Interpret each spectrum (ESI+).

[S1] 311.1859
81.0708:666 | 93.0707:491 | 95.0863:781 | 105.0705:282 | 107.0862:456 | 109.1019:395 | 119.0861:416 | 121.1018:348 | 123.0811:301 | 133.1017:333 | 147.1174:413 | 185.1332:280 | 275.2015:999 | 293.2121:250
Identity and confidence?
Ion formula probably C17H27O5+. RT = 943 s.
Annotated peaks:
- 185.1332 C14H17+
- 147.1174 C11H15+
- 133.1017 C10H13+
- 123.0811 C8H11O+
- 121.1018 C9H13+
- 119.0861 C9H11+
- 109.1019 C8H13+
- 107.0862 C8H11+
- 105.0705 C8H9+
- 95.0863 C7H11+
- 93.0707 C7H9+
- 81.0708 C6H9+

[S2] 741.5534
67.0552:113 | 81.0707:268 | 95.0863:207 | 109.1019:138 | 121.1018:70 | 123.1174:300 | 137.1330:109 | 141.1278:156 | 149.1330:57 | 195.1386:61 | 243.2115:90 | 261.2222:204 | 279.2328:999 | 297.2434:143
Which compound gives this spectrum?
Ion formula probably C42H77O10+. RT = 943 s.
Annotated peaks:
- 297.2434 C18H33O3+
- 279.2328 C18H31O2+
- 261.2222 C18H29O+
- 243.2115 C18H27+
- 195.1386 C12H19O2+
- 149.1330 C11H17+
- 141.1278 C9H17O+
- 137.1330 C10H17+
- 123.1174 C9H15+
- 121.1018 C9H13+
- 109.1019 C8H13+
- 95.0863 C7H11+
- 81.0707 C6H9+
- 67.0552 C5H7+

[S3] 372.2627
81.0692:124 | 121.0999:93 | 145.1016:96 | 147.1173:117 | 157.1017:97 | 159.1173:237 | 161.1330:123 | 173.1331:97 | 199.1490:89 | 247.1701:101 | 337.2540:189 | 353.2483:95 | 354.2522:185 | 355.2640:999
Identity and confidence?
Ion formula probably C24H35O3+. The selected precursor is its M+1 isotope peak. RT = 947 s

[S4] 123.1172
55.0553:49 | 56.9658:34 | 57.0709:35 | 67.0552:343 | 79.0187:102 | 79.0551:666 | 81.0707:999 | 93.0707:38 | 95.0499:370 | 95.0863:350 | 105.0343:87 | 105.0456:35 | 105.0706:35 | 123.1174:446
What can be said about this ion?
Ion formula C9H15+; adduct and structure open. This scan alone may not settle the call. RT = 950 s.
Annotated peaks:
- 123.1174 precursor
- 95.0863 C7H11+ loss of C2H4
- 81.0707 C6H9+ loss of C3H6
- 79.0551 C6H7+ loss of C3H8
- 67.0552 C5H7+ loss of C4H8
- 55.0553 C4H7+ loss of C5H8

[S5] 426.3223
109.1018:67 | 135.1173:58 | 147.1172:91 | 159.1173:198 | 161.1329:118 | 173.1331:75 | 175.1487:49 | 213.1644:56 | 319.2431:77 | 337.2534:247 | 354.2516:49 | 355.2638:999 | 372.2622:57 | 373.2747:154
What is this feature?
[M+NH4]+ of C24H40O5, probably Muricholic acid, CC(CCC(=O)O)C1CCC2C3C(O)C(O)C4CC(O)CCC4(C)C3CCC12C. RT = 953 s.
Annotated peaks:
- 373.2747 C24H37O3+ loss of 2 H2O + NH3
- 355.2638 C24H35O2+ loss of H9NO3
- 337.2534 C24H33O+ loss of H11NO4
- 213.1644 C16H21+
- 175.1487 C13H19+
- 173.1331 C13H17+
- 161.1329 C12H17+
- 159.1173 C12H15+
- 147.1172 C11H15+
- 135.1173 C10H15+
- 109.1018 C8H13+
Chance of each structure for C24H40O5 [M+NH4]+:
- Muricholic acid, CC(CCC(=O)O)C1CCC2C3C(O)C(O)C4CC(O)CCC4(C)C3CCC12C: 72%
- CC(CCC(=O)O)C1CCC2C3C(O)CC4CC(O)CCC4(C)C3C(O)CC12C: 5%
- other: 23%

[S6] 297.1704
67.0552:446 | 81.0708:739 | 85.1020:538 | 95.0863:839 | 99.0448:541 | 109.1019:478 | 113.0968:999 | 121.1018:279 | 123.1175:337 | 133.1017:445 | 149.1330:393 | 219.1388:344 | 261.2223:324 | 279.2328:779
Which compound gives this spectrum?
Ion C16H25O5+, likely [M+H]+ of C16H24O5; structure open. This scan alone may not settle the call. RT = 953 s.
Annotated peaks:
- 219.1388 C14H19O2+ loss of C2H6O3
- 149.1330 C11H17+
- 133.1017 C10H13+
- 123.1175 C9H15+
- 121.1018 C9H13+
- 113.0968 C7H13O+
- 109.1019 C8H13+
- 99.0448 C5H7O2+
- 95.0863 C7H11+
- 85.1020 C6H13+
- 81.0708 C6H9+
- 67.0552 C5H7+

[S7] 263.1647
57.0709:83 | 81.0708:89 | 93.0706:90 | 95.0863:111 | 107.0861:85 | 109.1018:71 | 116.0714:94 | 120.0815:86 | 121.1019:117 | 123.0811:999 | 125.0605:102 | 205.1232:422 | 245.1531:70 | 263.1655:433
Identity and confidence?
Ion formula probably C16H23O3+. This scan alone may not settle the call. RT = 953 s.
Annotated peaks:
- 263.1655 precursor
- 205.1232 C13H17O2+ loss of C3H6O
- 125.0605 C7H9O2+
- 123.0811 C8H11O+
- 121.1019 C9H13+
- 109.1018 C8H13+
- 107.0861 C8H11+
- 95.0863 C7H11+
- 93.0706 C7H9+
- 81.0708 C6H9+
- 57.0709 C4H9+

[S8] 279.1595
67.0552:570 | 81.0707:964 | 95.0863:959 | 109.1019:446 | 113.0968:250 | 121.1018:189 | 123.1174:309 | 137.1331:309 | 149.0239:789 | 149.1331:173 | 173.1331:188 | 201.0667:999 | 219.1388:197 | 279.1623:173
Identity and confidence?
Tentatively Dibutyl phthalate, CCCCOC(=O)c1ccccc1C(=O)OCCCC or a related isomer (C16H22O4, [M+H]+). RT = 954 s.
Annotated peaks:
- 279.1623 precursor
- 219.1388 C14H19O2+ loss of C2H4O2
- 173.1331 C13H17+
- 149.1331 C11H17+
- 149.0239 C8H5O3+
- 137.1331 C10H17+
- 123.1174 C9H15+
- 121.1018 C9H13+
- 113.0968 C7H13O+
- 109.1019 C8H13+
- 95.0863 C7H11+
- 81.0707 C6H9+
- 67.0552 C5H7+
Chance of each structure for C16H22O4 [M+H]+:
- Dibutyl phthalate, CCCCOC(=O)c1ccccc1C(=O)OCCCC: 60%
- Diisobutyl phthalate, CC(C)COC(=O)c1ccccc1C(=O)OCC(C)C: 6%
- other: 34%

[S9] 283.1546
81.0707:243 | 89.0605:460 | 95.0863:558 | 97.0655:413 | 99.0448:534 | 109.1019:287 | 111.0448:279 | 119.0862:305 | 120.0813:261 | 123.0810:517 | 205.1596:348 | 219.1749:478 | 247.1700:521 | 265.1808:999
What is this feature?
Small ions: 123.0810 C8H11O+, 120.0813 C8H10N+, 119.0862 C9H11+, 111.0448 C6H7O2+, 109.1019 C8H13+, 99.0448 C5H7O2+, 97.0655 C6H9O+, 95.0863 C7H11+, 89.0605 C4H9O2+, 81.0707 C6H9+. RT = 954 s

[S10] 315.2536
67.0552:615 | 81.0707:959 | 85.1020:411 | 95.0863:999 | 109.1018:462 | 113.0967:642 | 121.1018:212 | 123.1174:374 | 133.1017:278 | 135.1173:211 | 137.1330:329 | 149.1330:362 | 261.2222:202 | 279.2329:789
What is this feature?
Ion C18H35O4+, likely [M+H]+ of C18H34O4; structure open. RT = 955 s.
Annotated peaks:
- 279.2329 C18H31O2+ loss of 2 H2O
- 261.2222 C18H29O+ loss of 3 H2O
- 149.1330 C11H17+
- 137.1330 C10H17+
- 135.1173 C10H15+
- 133.1017 C10H13+
- 123.1174 C9H15+
- 121.1018 C9H13+
- 113.0967 C7H13O+
- 109.1018 C8H13+
- 95.0863 C7H11+
- 85.1020 C6H13+
- 81.0707 C6H9+
- 67.0552 C5H7+

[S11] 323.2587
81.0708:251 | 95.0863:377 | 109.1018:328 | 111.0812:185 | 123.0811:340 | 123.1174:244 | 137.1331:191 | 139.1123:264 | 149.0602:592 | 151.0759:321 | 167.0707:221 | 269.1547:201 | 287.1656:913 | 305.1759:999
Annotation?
Ion formula C20H35O3+; adduct and structure open. RT = 955 s.
Annotated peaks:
- 167.0707 C9H11O3+
- 151.0759 C9H11O2+
- 149.0602 C9H9O2+
- 139.1123 C9H15O+
- 137.1331 C10H17+
- 123.1174 C9H15+
- 123.0811 C8H11O+
- 111.0812 C7H11O+
- 109.1018 C8H13+
- 95.0863 C7H11+
- 81.0708 C6H9+

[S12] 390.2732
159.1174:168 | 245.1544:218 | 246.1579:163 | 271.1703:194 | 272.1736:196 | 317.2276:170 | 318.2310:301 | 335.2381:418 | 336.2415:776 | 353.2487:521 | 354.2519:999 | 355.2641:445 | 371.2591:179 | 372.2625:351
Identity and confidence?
Ion formula C24H37O4+; adduct and structure open. The selected precursor is its M+1 isotope peak. RT = 957 s

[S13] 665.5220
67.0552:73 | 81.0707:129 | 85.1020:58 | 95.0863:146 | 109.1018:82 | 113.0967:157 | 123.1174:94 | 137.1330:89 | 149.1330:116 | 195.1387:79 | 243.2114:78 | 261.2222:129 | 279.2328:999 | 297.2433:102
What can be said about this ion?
Ion formula probably C36H73O10+. RT = 957 s.
Annotated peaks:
- 297.2433 C18H33O3+
- 279.2328 C18H31O2+
- 261.2222 C18H29O+
- 243.2114 C18H27+
- 195.1387 C12H19O2+
- 149.1330 C11H17+
- 137.1330 C10H17+
- 123.1174 C9H15+
- 113.0967 C7H13O+
- 109.1018 C8H13+
- 95.0863 C7H11+
- 85.1020 C6H13+
- 81.0707 C6H9+
- 67.0552 C5H7+

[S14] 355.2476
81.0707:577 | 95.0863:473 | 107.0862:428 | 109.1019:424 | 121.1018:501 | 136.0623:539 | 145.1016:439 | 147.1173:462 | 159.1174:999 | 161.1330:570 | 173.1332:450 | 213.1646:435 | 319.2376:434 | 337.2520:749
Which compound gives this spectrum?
Ion C20H35O5+, likely [M+H]+ of C20H34O5; structure open. Likely class: Prenol lipids. This scan alone may not settle the call. RT = 957 s.
Annotated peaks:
- 173.1332 C13H17+
- 161.1330 C12H17+
- 159.1174 C12H15+
- 147.1173 C11H15+
- 145.1016 C11H13+
- 121.1018 C9H13+
- 109.1019 C8H13+
- 107.0862 C8H11+
- 95.0863 C7H11+
- 81.0707 C6H9+

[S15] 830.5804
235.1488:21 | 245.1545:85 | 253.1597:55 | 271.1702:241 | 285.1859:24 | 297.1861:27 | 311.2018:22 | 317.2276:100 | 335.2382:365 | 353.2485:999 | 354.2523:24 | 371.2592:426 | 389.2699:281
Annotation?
Tentatively CC(CCC(=O)O)C1CCC2C3C(=O)C(O)C4CC(O)CCC4(C)C3CCC12C or a related isomer (C24H38O5, [2M+NH4]+). Likely class: Steroids and steroid derivatives. This ion alone may not settle the call. RT = 958 s.
Annotated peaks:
- 389.2699 C24H37O4+
- 371.2592 C24H35O3+
- 353.2485 C24H33O2+
- 335.2382 C24H31O+
- 317.2276 C24H29+
- 271.1702 C18H23O2+
- 253.1597 C18H21O+
- 245.1545 C16H21O2+

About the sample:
Source: Mus musculus
Acquired on: Q-Exactive
Study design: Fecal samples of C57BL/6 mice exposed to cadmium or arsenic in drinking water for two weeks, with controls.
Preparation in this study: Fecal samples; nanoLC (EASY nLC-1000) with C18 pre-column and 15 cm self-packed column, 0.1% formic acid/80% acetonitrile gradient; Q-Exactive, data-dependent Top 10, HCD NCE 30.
Strain: C57BL/6
Time: 2 weeks exposure
Method: nanoLC Q-Exactive positive DDA
Material: feces
Medium: drinking water
Data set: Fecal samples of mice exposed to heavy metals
